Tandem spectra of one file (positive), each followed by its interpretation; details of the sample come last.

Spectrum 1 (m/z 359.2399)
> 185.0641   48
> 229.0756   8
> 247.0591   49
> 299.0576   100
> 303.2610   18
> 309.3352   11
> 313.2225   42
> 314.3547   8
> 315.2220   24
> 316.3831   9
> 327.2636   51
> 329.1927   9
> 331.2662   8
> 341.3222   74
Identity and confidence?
Likely siloxane background ion. A better scan would help confirm this. Eluted at 11.8 min.

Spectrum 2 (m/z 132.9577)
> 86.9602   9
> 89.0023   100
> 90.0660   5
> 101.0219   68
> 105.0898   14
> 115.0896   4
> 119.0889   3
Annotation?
Likely inorganic or metal-containing ion. A better scan would help confirm this. Eluted at 11.8 min.

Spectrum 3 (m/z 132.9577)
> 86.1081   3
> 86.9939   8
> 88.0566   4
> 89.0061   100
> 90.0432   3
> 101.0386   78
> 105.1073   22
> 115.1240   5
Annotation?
Likely inorganic or metal-containing ion. A better scan would help confirm this. Eluted at 11.8 min.

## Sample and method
Acquired on: LTQ Orbitrap Velos (Thermo Scientific)
Run type: pooled QC
Project: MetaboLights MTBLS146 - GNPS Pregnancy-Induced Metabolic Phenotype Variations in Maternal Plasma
Keywords: Homo sapiens
